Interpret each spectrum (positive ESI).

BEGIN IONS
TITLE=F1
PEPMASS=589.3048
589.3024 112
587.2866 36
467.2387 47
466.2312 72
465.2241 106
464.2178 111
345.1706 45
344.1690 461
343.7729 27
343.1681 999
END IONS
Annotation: Tentatively C=CC1=C(C)C(CC2=NC(=Cc3[nH]c(CC4NC(=O)C(C)=C4CC)c(C)c3CCC(=O)O)C(CCC(=O)O)=C2C)NC1=O (C33H40N4O6, [M+H]+). Class: Tetrapyrroles and derivatives. (p = 0.59). RT 327 s.
Chance of each structure for C33H40N4O6 [M+H]+: C=CC1=C(C)C(CC2=NC(=Cc3[nH]c(CC4NC(=O)C(C)=C4CC)c(C)c3CCC(=O)O)C(CCC(=O)O)=C2C)NC1=O: 59%; none of these: 41%
Peak formulas, by exact mass: 343.1681 = C24H23O2+; 465.2241 = C28H33O6+ (loss of C5H8N4); 466.2312 = C26H32N3O5+ (loss of C7H9NO); 589.3024 = C33H41N4O6+ precursor

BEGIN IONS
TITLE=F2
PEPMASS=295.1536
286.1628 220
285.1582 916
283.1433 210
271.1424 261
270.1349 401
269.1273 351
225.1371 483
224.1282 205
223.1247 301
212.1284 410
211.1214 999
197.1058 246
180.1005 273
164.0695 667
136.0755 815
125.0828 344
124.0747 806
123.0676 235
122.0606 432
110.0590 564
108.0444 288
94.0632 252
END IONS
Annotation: Small ions: 136.0755 C8H10NO+, 108.0444 C6H6NO+. Often a marker: 136.0755 (tyrosine immonium); isomers are possible. No confident formula. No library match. RT 327 s.

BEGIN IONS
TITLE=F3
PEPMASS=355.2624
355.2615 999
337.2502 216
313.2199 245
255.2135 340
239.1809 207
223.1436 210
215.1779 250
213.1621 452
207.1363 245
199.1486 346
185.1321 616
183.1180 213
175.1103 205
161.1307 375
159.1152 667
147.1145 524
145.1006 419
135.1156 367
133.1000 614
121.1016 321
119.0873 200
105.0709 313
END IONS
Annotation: Ion formula C24H35O2+; adduct and structure open. May be an in-source fragment. RT 332 s.

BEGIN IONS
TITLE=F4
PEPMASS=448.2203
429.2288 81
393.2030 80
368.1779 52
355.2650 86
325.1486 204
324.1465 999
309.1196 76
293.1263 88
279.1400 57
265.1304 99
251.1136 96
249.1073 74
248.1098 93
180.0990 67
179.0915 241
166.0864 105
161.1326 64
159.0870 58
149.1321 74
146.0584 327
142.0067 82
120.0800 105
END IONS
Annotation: Small ions: 161.1326 C12H17+, 149.1321 C11H17+, 120.0800 C8H10N+. No confident formula. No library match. RT 333 s.

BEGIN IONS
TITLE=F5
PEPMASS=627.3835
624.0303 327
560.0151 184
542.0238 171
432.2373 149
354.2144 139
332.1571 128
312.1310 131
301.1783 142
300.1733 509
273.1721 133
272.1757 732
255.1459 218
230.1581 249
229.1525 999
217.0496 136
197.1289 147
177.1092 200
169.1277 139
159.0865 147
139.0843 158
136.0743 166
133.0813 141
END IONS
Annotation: Ion C33H51N6O6+, likely [M+H]+ of C33H50N6O6; structure open. Class: Polypeptides. A better scan would help confirm this. (p = 0.86). RT 333 s.
Peak formulas, by exact mass: 136.0743 = C8H10NO+; 139.0843 = C5H9N5+•; 159.0865 = C5H11N4O2+; 229.1525 = C11H21N2O3+; 273.1721 = C17H23NO2+•; 300.1733 = C22H22N+; 354.2144 = C21H28N3O2+; 432.2373 = C24H34NO6+ (loss of C9H17N5)

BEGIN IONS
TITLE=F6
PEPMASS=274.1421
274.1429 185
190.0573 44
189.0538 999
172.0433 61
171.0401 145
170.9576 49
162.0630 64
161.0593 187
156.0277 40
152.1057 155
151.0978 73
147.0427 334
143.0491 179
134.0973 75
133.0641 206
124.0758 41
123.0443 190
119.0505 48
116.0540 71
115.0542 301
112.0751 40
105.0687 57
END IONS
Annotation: Tentatively O=C(C=CC=Cc1ccc(O)c(O)c1)N1CCCCC1 (C16H19NO3, [M+H]+). (p = 0.64). RT 337 s.
Chance of each structure for C16H19NO3 [M+H]+: O=C(C=CC=Cc1ccc(O)c(O)c1)N1CCCCC1: 64%; O=C(C=CC=Cc1cccc(O)c1O)N1CCCCC1 (in silico): 3%; none of these: 33%
Peak formulas, by exact mass: 105.0687 = C8H9+ (loss of C8H11NO3); 112.0751 = C6H10NO+ (loss of C10H10O2); 115.0542 = C9H7+ (loss of C7H13NO3); 123.0443 = C7H7O2+ (loss of C9H13NO); 124.0758 = C7H10NO+ (loss of C9H10O2); 133.0641 = C9H9O+ (loss of C7H11NO2); 143.0491 = C10H7O+ (loss of C6H13NO2); 147.0427 = C9H7O2+ (loss of C7H13NO); 152.1057 = C9H14NO+ (loss of C7H6O2); 161.0593 = C10H9O2+ (loss of C6H11NO); 189.0538 = C11H9O3+ (loss of C5H11N); 274.1429 = C16H20NO3+ precursor

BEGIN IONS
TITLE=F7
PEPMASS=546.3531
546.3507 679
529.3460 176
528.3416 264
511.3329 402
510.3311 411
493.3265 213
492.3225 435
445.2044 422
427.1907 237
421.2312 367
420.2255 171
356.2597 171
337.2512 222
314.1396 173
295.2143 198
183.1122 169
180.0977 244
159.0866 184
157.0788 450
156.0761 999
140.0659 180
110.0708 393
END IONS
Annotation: [M+H]+ of C30H47N3O6; probably His-CA, CC(CCC(=O)NC(Cc1cnc[nH]1)C(=O)O)C1CCC2C3C(O)CC4CC(O)CCC4(C)C3CC(O)C12C or a near isomer. Class: Steroids and steroid derivatives. (p = 0.84). RT 338 s.
Chance of each structure for C30H47N3O6 [M+H]+: His-CA, CC(CCC(=O)NC(Cc1cnc[nH]1)C(=O)O)C1CCC2C3C(O)CC4CC(O)CCC4(C)C3CC(O)C12C: 31%; CC(CCC(=O)c1ncc(CC(N)C(=O)O)[nH]1)C1CCC2C3C(O)CC4CC(O)CCC4(C)C3CC(O)C12C: 13%; none of these: 56%
Peak formulas, by exact mass: 110.0708 = C5H8N3+; 156.0761 = C6H10N3O2+; 180.0977 = C5H14N3O4+; 183.1122 = C9H15N2O2+; 295.2143 = C20H27N2+; 337.2512 = C24H33O+; 421.2312 = C22H33N2O6+ (loss of C8H15N); 492.3225 = C30H42N3O3+ (loss of 3 H2O); 510.3311 = C30H44N3O4+ (loss of 2 H2O); 528.3416 = C30H46N3O5+ (loss of H2O); 529.3460 = C30H47N3O5+•; 546.3507 = C30H48N3O6+ precursor

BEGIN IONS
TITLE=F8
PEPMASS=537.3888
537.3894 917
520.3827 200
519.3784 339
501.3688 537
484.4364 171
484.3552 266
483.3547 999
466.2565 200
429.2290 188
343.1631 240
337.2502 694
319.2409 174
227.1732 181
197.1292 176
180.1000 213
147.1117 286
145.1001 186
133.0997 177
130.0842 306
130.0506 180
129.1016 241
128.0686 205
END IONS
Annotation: [M+H]+ of C30H52N2O6; probably Lys-CA, CC(CCC(=O)NC(CCCCN)C(=O)O)C1CCC2C3C(O)CC4CC(O)CCC4(C)C3CC(O)C12C or a near isomer. RT 340 s.

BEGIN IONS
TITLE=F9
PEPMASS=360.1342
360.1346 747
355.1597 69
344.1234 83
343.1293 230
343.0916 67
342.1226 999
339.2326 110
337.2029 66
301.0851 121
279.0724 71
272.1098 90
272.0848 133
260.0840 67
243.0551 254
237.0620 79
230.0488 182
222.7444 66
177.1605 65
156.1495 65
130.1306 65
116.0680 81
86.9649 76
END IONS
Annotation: Tentatively O=CN1CCN(c2cc3c(cc2F)c(=O)c(C(=O)O)cn3C2CC2)CC1 (C18H18FN3O4, [M+H]+). (p = 0.69). RT 341 s.
Chance of each structure for C18H18FN3O4 [M+H]+: O=CN1CCN(c2cc3c(cc2F)c(=O)c(C(=O)O)cn3C2CC2)CC1: 69%; none of these: 31%
Peak formulas, by exact mass: 301.0851 = C17H14FO4+ (loss of CH5N3); 342.1226 = C18H17FN3O3+ (loss of H2O); 343.1293 = C18H18FN3O3+•; 360.1346 = C18H19FN3O4+ precursor

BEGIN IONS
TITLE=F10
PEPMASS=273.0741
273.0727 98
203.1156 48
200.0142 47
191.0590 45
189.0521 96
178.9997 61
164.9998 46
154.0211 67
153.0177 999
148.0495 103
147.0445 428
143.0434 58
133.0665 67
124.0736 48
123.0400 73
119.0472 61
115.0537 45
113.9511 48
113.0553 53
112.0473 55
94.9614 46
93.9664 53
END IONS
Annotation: Tentatively naringenin, O=C1CC(c2ccc(O)cc2)Oc2cc(O)cc(O)c21 or a related isomer (C15H12O5, [M+H]+). A better scan would help confirm this. (p = 0.54). RT 343 s.
Chance of each structure for C15H12O5 [M+H]+: Naringenin chalcone, O=C(C=Cc1ccc(O)cc1)c1c(O)cc(O)cc1O: 10%; naringenin, O=C1CC(c2ccc(O)cc2)Oc2cc(O)cc(O)c21: 8%; 5,7,3'-Trihydroxyflavanone, O=C1CC(c2cccc(O)c2)Oc2cc(O)cc(O)c21: 8%; none of these: 74%
Peak formulas, by exact mass: 115.0537 = C9H7+ (loss of C6H6O5); 153.0177 = C7H5O4+ (loss of C8H8O); 273.0727 = C15H13O5+ precursor

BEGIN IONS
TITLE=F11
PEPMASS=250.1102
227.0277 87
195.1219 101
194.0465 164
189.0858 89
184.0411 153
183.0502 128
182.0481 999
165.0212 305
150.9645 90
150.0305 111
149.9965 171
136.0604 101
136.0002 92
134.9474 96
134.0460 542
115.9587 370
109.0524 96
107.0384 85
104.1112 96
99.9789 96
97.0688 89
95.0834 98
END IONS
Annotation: Ion C11H16N5S+, likely [M+H]+ of C11H15N5S; structure open. A better scan would help confirm this. (p = 0.82). RT 345 s.
Chance of each structure for C11H15N5S [M+H]+: N-(3-methylbut-2-enyl)-2-methylsulfanyl-7H-purin-6-amine, CSc1nc(NCC=C(C)C)c2[nH]cnc2n1: 28%; none of these: 72%
Peak formulas, by exact mass: 134.0460 = C5H4N5+ (loss of C6H12S); 136.0604 = C5H6N5+ (loss of C6H10S); 165.0212 = C6H5N4S+ (loss of C5H11N); 182.0481 = C6H8N5S+ (loss of C5H8)

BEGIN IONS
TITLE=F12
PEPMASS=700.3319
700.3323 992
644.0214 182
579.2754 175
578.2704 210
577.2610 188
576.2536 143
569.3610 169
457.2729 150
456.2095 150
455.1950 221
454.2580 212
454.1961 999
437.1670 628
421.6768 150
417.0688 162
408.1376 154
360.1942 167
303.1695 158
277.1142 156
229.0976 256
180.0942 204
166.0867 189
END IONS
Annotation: Ranked ion formulas (unconfirmed): C42H49F2NO4P+ (score 0.83, explains 91%). If right, neutral C42H48F2NO4P, [M+H]+. Under C42H49F2NO4P+: fragment formulas: 417.0688 C24H15FO4P+, 303.1695 C15H28O4P+. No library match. RT 345 s.

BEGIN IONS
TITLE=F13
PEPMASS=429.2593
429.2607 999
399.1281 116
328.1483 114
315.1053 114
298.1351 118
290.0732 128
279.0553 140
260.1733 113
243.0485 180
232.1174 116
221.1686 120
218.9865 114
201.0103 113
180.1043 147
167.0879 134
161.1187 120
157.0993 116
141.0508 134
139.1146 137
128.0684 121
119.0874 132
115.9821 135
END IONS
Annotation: Ion formula C24H38NaO5+; adduct and structure open. Another ion of the same compound would help confirm this. Some main peaks are unassigned, so the spectrum may be mixed. RT 347 s.

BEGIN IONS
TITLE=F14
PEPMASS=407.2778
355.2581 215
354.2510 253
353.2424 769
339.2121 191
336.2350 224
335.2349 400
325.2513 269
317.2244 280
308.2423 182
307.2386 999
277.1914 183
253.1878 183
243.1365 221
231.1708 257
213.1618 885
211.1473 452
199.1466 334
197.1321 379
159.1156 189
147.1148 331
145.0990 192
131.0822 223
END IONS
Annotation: [M+H]+ of C24H38O5; probably 3-alpha-7-beta-12-keto, CC(CCC(=O)O)C1CCC2C3C(O)CC4CC(O)CCC4(C)C3CC(=O)C12C or a near isomer. (p = 0.88). RT 348 s.
Chance of each structure for C24H38O5 [M+H]+: 3-alpha-7-beta-12-keto, CC(CCC(=O)O)C1CCC2C3C(O)CC4CC(O)CCC4(C)C3CC(=O)C12C: 45%; CC(CCC(=O)O)C1CC(=O)C2C3CCC4CC(O)CCC4(C)C3CC(O)C12C: 5%; none of these: 50%
Peak formulas, by exact mass: 159.1156 = C12H15+; 197.1321 = C15H17+; 199.1466 = C15H19+; 211.1473 = C16H19+ (loss of C8H20O5); 213.1618 = C16H21+ (loss of C8H18O5); 307.2386 = C23H31+ (loss of CH8O5); 317.2244 = C24H29+ (loss of H10O5); 325.2513 = C23H33O+ (loss of CH6O4); 335.2349 = C24H31O+ (loss of H8O4)

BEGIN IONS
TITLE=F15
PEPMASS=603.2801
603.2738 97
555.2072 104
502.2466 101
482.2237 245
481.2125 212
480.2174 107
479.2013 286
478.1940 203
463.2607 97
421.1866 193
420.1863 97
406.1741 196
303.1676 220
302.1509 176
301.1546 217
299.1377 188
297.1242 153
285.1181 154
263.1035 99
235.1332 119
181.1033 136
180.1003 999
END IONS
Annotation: Tentative composition C33H39N4O7+. Class: Tetrapyrroles and derivatives. (p = 0.52). RT 357 s.
Peak formulas, by exact mass: 180.1003 = C10H14NO2+; 235.1332 = C17H17N+•; 285.1181 = C11H17N4O5+; 299.1377 = C17H19N2O3+; 301.1546 = C17H21N2O3+; 303.1676 = C17H23N2O3+; 406.1741 = C23H24N3O4+ (loss of C10H15NO3); 478.1940 = C26H28N3O6+ (loss of C7H11NO); 479.2013 = C28H31O7+ (loss of C5H8N4); 481.2125 = C30H29N2O4+ (loss of C3H10N2O3); 482.2237 = C26H32N3O6+ (loss of C7H7NO); 502.2466 = C30H34N2O5+•; 603.2738 = C33H39N4O7+ precursor

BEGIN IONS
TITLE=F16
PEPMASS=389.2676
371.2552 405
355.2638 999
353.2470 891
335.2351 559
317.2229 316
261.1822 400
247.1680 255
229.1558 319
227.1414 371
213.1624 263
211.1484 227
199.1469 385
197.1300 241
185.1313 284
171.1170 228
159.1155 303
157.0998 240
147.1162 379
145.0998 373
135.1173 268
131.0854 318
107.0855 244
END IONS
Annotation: Ion formula C24H37O4+; adduct and structure open. Class: Steroids and steroid derivatives. (p = 1.00). RT 370 s.
Peak formulas, by exact mass: 107.0855 = C8H11+; 131.0854 = C10H11+; 145.0998 = C11H13+; 147.1162 = C11H15+; 157.0998 = C12H13+; 159.1155 = C12H15+; 185.1313 = C14H17+; 199.1469 = C15H19+ (loss of C9H18O4); 213.1624 = C16H21+ (loss of C8H16O4); 227.1414 = C16H19O+ (loss of C8H18O3); 247.1680 = C16H23O2+ (loss of C8H14O2); 261.1822 = C17H25O2+ (loss of C7H12O2); 317.2229 = C24H29+ (loss of H8O4); 335.2351 = C24H31O+ (loss of 3 H2O); 353.2470 = C24H33O2+ (loss of 2 H2O); 371.2552 = C24H35O3+ (loss of H2O)

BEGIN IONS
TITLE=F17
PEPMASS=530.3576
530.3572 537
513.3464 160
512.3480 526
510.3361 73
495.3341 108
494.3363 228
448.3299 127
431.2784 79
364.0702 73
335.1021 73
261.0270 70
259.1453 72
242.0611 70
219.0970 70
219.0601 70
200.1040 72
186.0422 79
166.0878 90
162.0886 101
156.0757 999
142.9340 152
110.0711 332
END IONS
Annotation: Tentatively His-CDCA, CC(CCC(=O)NC(Cc1cnc[nH]1)C(=O)O)C1CCC2C3C(O)CC4CC(O)CCC4(C)C3CCC12C or a related isomer (C30H47N3O5, [M+H]+). Class: Steroids and steroid derivatives. (p = 0.56). RT 372 s.
Chance of each structure for C30H47N3O5 [M+H]+: His-CDCA, CC(CCC(=O)NC(Cc1cnc[nH]1)C(=O)O)C1CCC2C3C(O)CC4CC(O)CCC4(C)C3CCC12C: 10%; none of these: 90%
Peak formulas, by exact mass: 110.0711 = C5H8N3+; 156.0757 = C6H10N3O2+; 219.0970 = C8H15N2O5+; 259.1453 = C20H19+; 431.2784 = C26H39O5+ (loss of C4H9N3); 448.3299 = C29H42N3O+ (loss of CH6O4); 494.3363 = C30H44N3O3+ (loss of 2 H2O); 512.3480 = C30H46N3O4+ (loss of H2O); 530.3572 = C30H48N3O5+ precursor

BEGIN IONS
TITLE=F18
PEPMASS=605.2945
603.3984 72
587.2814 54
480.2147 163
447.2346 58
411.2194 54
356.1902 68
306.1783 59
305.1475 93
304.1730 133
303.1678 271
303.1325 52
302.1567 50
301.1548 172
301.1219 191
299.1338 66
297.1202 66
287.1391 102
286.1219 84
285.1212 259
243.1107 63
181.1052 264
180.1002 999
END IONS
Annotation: Tentative composition C33H41N4O7+. Class: Tetrapyrroles and derivatives. (p = 0.66). RT 372 s.
Peak formulas, by exact mass: 180.1002 = C10H14NO2+; 243.1107 = C14H15N2O2+; 285.1212 = C16H17N2O3+; 287.1391 = C16H19N2O3+; 297.1202 = C17H17N2O3+; 299.1338 = C12H19N4O5+; 301.1219 = C21H17O2+; 303.1325 = C16H19N2O4+; 303.1678 = C17H23N2O3+; 305.1475 = C16H21N2O4+; 306.1783 = C16H24N3O3+; 411.2194 = C19H31N4O6+ (loss of C14H10O); 480.2147 = C31H30NO4+ (loss of C2H11N3O3); 587.2814 = C33H39N4O6+ (loss of H2O)

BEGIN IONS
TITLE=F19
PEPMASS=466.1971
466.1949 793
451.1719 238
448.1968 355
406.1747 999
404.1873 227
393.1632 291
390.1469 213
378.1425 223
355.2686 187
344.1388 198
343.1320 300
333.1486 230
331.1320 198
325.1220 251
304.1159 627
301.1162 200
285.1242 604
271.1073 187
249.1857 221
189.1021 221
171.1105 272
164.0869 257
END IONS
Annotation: Tentative composition C25H28N3O6+. A better scan would help confirm this. (p = 0.76). RT 373 s.
Chance of each structure for C25H27N3O6 [M+H]+: Uroerythrin, C=CC1=C(C)C(=O)N=C1C=c1[nH]c(=Cc2[nH]c(O)c(C)c2CCC(=O)O)c(CCC(=O)O)c1C: 17%; C=CC1=C(C)C(C=c2[nH]c(=Cc3[nH]c(O)c(C)c3CCC(=O)O)c(CCC(=O)O)c2C)=NC1=O: 6%; C=CC1=C(C)C(=O)NC1=Cc1[nH]c(C=C2NC(=O)C(C)=C2CCC(=O)O)c(CCC(=O)O)c1C: 5%; C=CC1=C(C)C(=Cc2[nH]c(C=C3NC(=O)C(C)=C3CCC(=O)O)c(CCC(=O)O)c2C)NC1=O: 4%; C=Cc1c(C=c2[nH]c(=CC3=NC(=O)C(C)=C3CCC(=O)O)c(CCC(=O)O)c2C)[nH]c(O)c1C: 3%; none of these: 65%
Peak formulas, by exact mass: 189.1021 = C11H13N2O+; 271.1073 = C15H15N2O3+ (loss of C10H13NO3); 301.1162 = C16H17N2O4+ (loss of C9H11NO2); 304.1159 = C16H18NO5+ (loss of C9H10N2O); 325.1220 = C23H17O2+ (loss of C2H11N3O4); 331.1320 = C22H19O3+ (loss of C3H9N3O3); 333.1486 = C22H21O3+ (loss of C3H7N3O3); 343.1320 = C23H19O3+ (loss of C2H9N3O3); 378.1425 = C21H20N3O4+ (loss of C4H8O2); 406.1747 = C23H24N3O4+ (loss of C2H4O2); 451.1719 = C24H25N3O6+•; 466.1949 = C25H28N3O6+ precursor

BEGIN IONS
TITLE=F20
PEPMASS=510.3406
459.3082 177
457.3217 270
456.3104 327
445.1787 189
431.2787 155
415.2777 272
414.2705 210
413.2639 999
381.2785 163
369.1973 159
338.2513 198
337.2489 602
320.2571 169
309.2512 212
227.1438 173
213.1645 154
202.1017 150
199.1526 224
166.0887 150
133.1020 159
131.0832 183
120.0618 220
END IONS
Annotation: Ion formula C28H48NO7+; adduct and structure open. A better scan would help confirm this. RT 382 s.

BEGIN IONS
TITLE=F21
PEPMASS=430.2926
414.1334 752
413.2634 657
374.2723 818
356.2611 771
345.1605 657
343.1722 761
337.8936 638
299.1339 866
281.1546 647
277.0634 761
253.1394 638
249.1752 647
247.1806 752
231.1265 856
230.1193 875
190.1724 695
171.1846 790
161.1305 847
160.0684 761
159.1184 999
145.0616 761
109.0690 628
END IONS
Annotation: Tentative composition C26H40NO4+. A better scan would help confirm this. Some main peaks are unassigned, so the spectrum may be mixed. RT 385 s.

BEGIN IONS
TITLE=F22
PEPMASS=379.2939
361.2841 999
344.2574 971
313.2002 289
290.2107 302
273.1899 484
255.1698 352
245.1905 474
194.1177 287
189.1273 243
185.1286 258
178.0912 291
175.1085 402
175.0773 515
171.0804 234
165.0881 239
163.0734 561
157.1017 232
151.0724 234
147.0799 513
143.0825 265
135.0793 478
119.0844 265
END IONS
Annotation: Tentative composition C22H39N2O3+. A better scan would help confirm this. RT 388 s.

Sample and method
Listed for the study as a whole: Homo sapiens, Rattus norvegicus
MS platform: maXis
Preparation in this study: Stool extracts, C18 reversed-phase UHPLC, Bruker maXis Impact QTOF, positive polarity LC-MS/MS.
Material: stool
Method: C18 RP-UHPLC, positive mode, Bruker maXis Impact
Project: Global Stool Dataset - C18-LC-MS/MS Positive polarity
Tags: Stool
